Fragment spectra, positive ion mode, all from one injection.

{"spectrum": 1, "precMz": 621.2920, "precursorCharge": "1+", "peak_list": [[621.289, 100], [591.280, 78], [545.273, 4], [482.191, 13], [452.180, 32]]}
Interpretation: Ion C32H45O12+, likely [M+H]+ of C32H44O12; structure open. A better scan would help confirm this. Elutes at 306 s.
Ranked candidates for C32H44O12 [M+H]+: 6% Lanceotoxin A, CC(=O)OC12CCC3C(CCC4(C)C(c5ccc(=O)oc5)CCC34O)C1(C=O)CCC(OC(=O)C(O)C(O)C(O)C(C)O)C2; 4% CC(=O)OC1C(O)C(CO)OC(OC2CCC3(C=O)C4CCC5(C)C(c6ccc(=O)oc6)CCC5(O)C4CCC3(O)C2)C1O (in silico); 90% not listed

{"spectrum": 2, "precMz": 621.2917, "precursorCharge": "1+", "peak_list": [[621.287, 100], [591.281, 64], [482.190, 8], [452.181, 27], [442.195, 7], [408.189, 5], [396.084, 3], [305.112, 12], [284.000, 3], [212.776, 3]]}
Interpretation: Ion C32H45O12+, likely [M+H]+ of C32H44O12; structure open. A better scan would help confirm this. Elutes at 307 s.
Ranked candidates for C32H44O12 [M+H]+: 6% Lanceotoxin A, CC(=O)OC12CCC3C(CCC4(C)C(c5ccc(=O)oc5)CCC34O)C1(C=O)CCC(OC(=O)C(O)C(O)C(O)C(C)O)C2; 4% CC(=O)OC1C(O)C(CO)OC(OC2CCC3(C=O)C4CCC5(C)C(c6ccc(=O)oc6)CCC5(O)C4CCC3(O)C2)C1O (in silico); 90% not listed

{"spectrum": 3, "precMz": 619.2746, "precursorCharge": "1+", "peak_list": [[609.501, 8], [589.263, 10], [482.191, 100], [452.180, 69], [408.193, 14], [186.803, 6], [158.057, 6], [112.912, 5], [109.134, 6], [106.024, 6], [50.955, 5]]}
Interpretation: Ion C33H39N4O8+, likely [M+H]+ of C33H38N4O8; structure open. Elutes at 309 s.

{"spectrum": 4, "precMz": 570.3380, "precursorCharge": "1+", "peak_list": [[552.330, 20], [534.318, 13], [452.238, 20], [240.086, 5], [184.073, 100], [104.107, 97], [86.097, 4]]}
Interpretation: Precursor loses 2 H2O to 534.318. Assigned ions: 552.330 C26H51NO9P+, 534.318 C26H49NO8P+, 240.086 C11H14NO5+, 184.073 C5H15NO4P+, 104.107 C5H14NO+, 86.097 C5H12N+. Tentatively the lipid LPC 18:1;O3 (C26H52NO10P, [M+H]+). Elutes at 309 s.

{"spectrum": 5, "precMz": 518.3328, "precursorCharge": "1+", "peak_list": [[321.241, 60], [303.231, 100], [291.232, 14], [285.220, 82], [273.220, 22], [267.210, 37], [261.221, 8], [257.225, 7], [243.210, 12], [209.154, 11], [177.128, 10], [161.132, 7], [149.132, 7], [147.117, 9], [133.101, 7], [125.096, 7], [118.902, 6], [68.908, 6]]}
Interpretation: Main product ions: 291.232 C19H31O2+, 267.210 C20H27+. Ion C26H48NO9+, likely [M+NH4]+ of C26H44O9; structure open. Much of the strong signal is not assigned to this ion. Elutes at 310 s.

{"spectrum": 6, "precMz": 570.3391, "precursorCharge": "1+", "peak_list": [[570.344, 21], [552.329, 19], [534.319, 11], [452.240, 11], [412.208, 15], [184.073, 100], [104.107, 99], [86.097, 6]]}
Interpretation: Precursor loses H2O to 552.329, 2 H2O to 534.319. Assigned ions: 552.329 C26H51NO9P+, 534.319 C26H49NO8P+, 184.073 C5H15NO4P+, 104.107 C5H14NO+. Tentatively the lipid LPC 18:1;O3 (C26H52NO10P, [M+H]+). Elutes at 310 s.

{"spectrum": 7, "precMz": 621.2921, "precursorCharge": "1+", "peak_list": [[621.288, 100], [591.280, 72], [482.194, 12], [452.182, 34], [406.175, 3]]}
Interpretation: Tentative composition C32H45O12+. A better scan would help confirm this. Elutes at 310 s.

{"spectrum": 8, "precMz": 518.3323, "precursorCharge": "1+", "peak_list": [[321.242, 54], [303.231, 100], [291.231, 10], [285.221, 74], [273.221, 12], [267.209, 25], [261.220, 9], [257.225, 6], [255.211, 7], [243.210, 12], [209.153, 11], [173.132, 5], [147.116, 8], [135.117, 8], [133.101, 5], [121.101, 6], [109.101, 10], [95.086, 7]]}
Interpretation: Peaks explained: 321.242 C20H33O3+, 273.221 C19H29O+, 243.210 C18H27+, 209.153 C13H21O2+, 147.116 C11H15+, 109.101 C8H13+. Ion C26H48NO9+, likely [M+NH4]+ of C26H44O9; structure open. Much of the strong signal is not assigned to this ion. Elutes at 311 s.

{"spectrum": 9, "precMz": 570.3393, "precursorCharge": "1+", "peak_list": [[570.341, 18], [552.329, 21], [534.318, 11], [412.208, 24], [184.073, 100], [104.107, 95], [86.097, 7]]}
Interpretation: Precursor loses H2O to 552.329, 2 H2O to 534.318. Fragments: 184.073 C5H15NO4P+, 104.107 C5H14NO+. Tentatively the lipid LPC 18:1;O3 (C26H52NO10P, [M+H]+). Elutes at 311 s.

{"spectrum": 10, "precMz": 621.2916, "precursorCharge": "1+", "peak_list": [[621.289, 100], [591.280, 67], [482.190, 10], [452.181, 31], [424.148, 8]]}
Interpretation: Tentative composition C32H45O12+. A better scan would help confirm this. Elutes at 311 s.

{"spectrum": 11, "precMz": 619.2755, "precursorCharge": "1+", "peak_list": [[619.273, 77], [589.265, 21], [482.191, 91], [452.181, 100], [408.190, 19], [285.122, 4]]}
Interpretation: Peaks explained: 589.265 C32H37N4O7+, 482.191 C25H28N3O7+, 452.181 C24H26N3O6+. Ion C33H39N4O8+, likely [M+H]+ of C33H38N4O8; structure open. Elutes at 313 s.

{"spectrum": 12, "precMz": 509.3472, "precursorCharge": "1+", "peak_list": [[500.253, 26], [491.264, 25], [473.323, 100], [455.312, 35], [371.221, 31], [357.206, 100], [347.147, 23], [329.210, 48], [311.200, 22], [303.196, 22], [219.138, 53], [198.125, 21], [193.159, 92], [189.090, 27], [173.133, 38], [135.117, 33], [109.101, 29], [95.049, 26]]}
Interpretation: Assigned ions: 219.138 C14H19O2+, 193.159 C13H21O+, 173.133 C13H17+. Ion C29H49O7+, likely [M+H]+ of C29H48O7; structure open. Elutes at 313 s.

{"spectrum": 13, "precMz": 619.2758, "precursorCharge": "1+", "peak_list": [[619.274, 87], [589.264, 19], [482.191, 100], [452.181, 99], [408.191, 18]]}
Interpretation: Fragments: 482.191 C25H28N3O7+, 452.181 C24H26N3O6+. Ion C33H39N4O8+, likely [M+H]+ of C33H38N4O8; structure open. Elutes at 314 s.

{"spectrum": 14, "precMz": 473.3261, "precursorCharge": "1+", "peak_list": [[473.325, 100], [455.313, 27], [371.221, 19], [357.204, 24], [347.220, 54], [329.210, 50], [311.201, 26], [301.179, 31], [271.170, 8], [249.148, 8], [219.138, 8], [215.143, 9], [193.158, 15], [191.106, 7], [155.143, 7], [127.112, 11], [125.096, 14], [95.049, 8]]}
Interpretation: Peaks explained: 371.221 C23H31O4+, 311.201 C21H27O2+, 301.179 C19H25O3+, 193.158 C13H21O+, 127.112 C8H15O+, 125.096 C8H13O+. Composition C29H45O5+; not identified further. Class: Steroids and steroid derivatives. Elutes at 314 s.

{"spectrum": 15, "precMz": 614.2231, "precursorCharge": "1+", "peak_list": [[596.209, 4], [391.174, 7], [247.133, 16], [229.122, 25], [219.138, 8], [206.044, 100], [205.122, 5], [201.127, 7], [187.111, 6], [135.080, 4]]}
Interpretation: Formula candidates: C31H36NO12+, score 0.80. If right, neutral C31H35NO12, [M+H]+. Assuming C31H36NO12+: fragments: 247.133 C15H19O3+, 229.122 C15H17O2+, 219.138 C14H19O2+, 206.044 C10H8NO4+. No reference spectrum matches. Elutes at 314 s.

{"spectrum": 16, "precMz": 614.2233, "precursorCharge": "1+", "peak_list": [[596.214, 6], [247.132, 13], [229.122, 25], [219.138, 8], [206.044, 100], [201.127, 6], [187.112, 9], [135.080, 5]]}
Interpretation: Tentative composition C28H38NO14+. The selected precursor is its M+2 isotope peak. Elutes at 315 s.

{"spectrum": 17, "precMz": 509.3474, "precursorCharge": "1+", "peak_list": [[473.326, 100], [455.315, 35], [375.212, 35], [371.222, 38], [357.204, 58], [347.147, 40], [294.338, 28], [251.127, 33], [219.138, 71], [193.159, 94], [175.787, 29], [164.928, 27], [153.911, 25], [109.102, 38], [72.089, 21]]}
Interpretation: Fragment formulas: 473.326 C29H45O5+, 455.315 C29H43O4+, 251.127 C14H19O4+, 219.138 C14H19O2+, 193.159 C13H21O+, 109.102 C8H13+. Tentative composition C29H49O7+. Elutes at 315 s.

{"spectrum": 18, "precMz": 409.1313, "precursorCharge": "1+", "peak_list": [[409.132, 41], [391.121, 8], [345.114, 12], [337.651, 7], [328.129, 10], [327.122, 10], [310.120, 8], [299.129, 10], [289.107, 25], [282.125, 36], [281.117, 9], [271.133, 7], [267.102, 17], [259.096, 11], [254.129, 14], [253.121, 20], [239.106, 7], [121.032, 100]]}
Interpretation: Peaks explained: 289.107 C16H17O5+, 121.032 C4H9O2S+. Ion C20H25O7S+, likely [M+H]+ of C20H24O7S; structure open. Class: Naphthopyrans. Elutes at 321 s.
Ranked candidates for C20H24O7S [M+H]+: 20% SR-Podolactone D, C[S+]([O-])CC(C)(O)C1OC(=O)C=C2C3(C)CC=CC4(C)C(=O)OC(C43)C3OC231; 80% not listed

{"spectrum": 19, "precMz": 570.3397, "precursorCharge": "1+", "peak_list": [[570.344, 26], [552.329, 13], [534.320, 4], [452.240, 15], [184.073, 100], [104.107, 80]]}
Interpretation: Fragment formulas: 552.329 C26H51NO9P+, 452.240 C20H39NO8P+, 184.073 C5H15NO4P+, 104.107 C5H14NO+. Tentatively the lipid LPC 18:1;O3 (C26H52NO10P, [M+H]+). Elutes at 321 s.

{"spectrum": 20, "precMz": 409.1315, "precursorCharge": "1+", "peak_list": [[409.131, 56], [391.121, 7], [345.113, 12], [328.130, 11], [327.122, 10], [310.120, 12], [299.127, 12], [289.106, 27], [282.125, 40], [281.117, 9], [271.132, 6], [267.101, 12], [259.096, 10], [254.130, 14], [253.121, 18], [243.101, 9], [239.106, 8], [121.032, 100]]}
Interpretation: Ion C20H25O7S+, likely [M+H]+ of C20H24O7S; structure open. Class: Naphthopyrans. Elutes at 321 s.
Ranked candidates for C20H24O7S [M+H]+: 20% SR-Podolactone D, C[S+]([O-])CC(C)(O)C1OC(=O)C=C2C3(C)CC=CC4(C)C(=O)OC(C43)C3OC231; 80% not listed

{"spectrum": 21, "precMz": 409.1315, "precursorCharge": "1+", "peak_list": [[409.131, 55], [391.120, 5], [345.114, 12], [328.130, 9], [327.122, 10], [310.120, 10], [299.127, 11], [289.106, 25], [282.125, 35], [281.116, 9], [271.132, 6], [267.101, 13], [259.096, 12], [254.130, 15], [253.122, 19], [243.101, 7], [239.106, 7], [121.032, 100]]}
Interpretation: Fragments: 327.122 C19H19O5+, 299.127 C18H19O4+, 267.101 C17H15O3+, 259.096 C15H15O4+, 253.122 C17H17O2+, 121.032 C4H9O2S+. Ion C20H25O7S+, likely [M+H]+ of C20H24O7S; structure open. Class: Naphthopyrans. Elutes at 323 s.
Ranked candidates for C20H24O7S [M+H]+: 20% SR-Podolactone D, C[S+]([O-])CC(C)(O)C1OC(=O)C=C2C3(C)CC=CC4(C)C(=O)OC(C43)C3OC231; 80% not listed

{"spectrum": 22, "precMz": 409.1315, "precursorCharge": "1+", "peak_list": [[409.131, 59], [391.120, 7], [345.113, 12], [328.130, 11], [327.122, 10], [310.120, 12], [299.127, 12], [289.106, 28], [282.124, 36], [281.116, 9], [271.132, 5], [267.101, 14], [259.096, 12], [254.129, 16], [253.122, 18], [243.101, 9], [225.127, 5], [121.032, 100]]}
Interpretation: Ion C20H25O7S+, likely [M+H]+ of C20H24O7S; structure open. Class: Naphthopyrans. Elutes at 324 s.
Ranked candidates for C20H24O7S [M+H]+: 20% SR-Podolactone D, C[S+]([O-])CC(C)(O)C1OC(=O)C=C2C3(C)CC=CC4(C)C(=O)OC(C43)C3OC231; 80% not listed

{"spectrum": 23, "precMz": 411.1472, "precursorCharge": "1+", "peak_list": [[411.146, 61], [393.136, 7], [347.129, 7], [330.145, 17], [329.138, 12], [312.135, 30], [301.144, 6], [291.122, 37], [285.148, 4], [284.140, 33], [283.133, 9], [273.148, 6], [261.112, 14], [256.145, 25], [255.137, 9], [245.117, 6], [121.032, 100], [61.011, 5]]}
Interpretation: Peaks explained: 329.138 C19H21O5+, 291.122 C16H19O5+, 283.133 C18H19O3+, 261.112 C15H17O4+, 255.137 C17H19O2+, 121.032 C4H9O2S+. Ion C20H27O7S+, likely [M+H]+ of C20H26O7S; structure open. Elutes at 324 s.
Ranked candidates for C20H26O7S [M+H]+: 47% C[S+]([O-])CC(C)(O)C1OC(=O)C=C2C3(C)CCCC4(C)C(=O)OC(C43)C3OC231; 53% not listed

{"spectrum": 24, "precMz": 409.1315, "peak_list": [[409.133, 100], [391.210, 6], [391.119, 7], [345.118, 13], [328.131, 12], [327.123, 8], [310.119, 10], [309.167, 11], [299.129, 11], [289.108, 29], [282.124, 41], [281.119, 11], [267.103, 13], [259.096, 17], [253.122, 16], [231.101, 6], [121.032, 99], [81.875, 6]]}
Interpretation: Peaks explained: 289.108 C16H17O5+, 121.032 C4H9O2S+. Ion C20H25O7S+, likely [M+H]+ of C20H24O7S; structure open. Class: Naphthopyrans. Elutes at 324 s.
Ranked candidates for C20H24O7S [M+H]+: 19% SR-Podolactone D, C[S+]([O-])CC(C)(O)C1OC(=O)C=C2C3(C)CC=CC4(C)C(=O)OC(C43)C3OC231; 81% not listed

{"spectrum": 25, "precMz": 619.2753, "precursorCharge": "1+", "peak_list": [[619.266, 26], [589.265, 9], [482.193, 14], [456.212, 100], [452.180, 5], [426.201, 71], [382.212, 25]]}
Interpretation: Tentative composition C33H39N4O8+. A better scan would help confirm this. Elutes at 326 s.

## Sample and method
Species: Podocarpus macrophyllus
Acquired on: Orbitrap Fusion
Material: stem
Setting: botanical garden, adult live plants
Study: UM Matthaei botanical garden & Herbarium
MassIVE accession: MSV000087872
